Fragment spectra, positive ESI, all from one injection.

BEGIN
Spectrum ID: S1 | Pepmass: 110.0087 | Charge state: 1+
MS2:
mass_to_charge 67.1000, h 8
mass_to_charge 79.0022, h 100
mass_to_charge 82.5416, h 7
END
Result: Reads as inorganic or metal-containing ion. A better scan would help confirm this. RT = 11.5 min

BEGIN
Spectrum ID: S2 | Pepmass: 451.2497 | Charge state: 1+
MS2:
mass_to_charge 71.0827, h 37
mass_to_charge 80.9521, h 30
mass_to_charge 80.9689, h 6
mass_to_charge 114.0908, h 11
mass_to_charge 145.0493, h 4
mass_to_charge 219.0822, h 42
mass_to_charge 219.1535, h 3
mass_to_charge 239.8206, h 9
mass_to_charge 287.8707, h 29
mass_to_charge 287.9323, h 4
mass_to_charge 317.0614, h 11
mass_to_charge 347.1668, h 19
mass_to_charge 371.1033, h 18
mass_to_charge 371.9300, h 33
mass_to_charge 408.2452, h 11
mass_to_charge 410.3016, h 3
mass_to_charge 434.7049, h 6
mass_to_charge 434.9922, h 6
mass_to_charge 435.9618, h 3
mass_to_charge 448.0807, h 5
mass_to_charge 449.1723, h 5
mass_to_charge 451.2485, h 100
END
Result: Best ion formula, uncertain: C19H40NaO10+. Another ion of the same compound would help confirm this. Much of the strong signal is not assigned to this ion. RT = 11.5 min

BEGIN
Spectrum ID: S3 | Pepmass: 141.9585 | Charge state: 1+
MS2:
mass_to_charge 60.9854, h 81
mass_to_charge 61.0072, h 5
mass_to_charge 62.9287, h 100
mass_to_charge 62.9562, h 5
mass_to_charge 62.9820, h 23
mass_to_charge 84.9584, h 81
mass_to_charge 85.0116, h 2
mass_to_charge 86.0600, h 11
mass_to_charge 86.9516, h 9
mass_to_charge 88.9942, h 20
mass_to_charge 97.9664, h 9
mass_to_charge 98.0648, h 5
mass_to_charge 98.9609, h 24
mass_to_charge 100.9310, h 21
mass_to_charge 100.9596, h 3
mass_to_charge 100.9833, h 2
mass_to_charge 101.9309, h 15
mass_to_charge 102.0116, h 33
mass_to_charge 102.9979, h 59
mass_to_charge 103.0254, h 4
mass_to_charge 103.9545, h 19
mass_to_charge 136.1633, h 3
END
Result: Reads as inorganic or metal-containing ion. RT = 11.5 min

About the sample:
Sample origin: Homo sapiens
Instrument: 6540 Q-TOF LC/MS
Preparation in this study: Intracellular metabolites extracted with cold acetonitrile/water and methanol:ACN:water; HSS T3 C18 reversed-phase UPLC, Agilent 6540 Q-TOF, positive mode, data-dependent MS/MS.
Treatment: unstimulated control
Time: 16 h
Material: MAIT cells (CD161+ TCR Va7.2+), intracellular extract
Study: Metabolomics Workbench ST001653 - GNPS Mucosal-Associated-Invariant-T (MAIT) cells stimulated with IL-12/IL-12, anti-CD3/CD28 or both for 16 hours
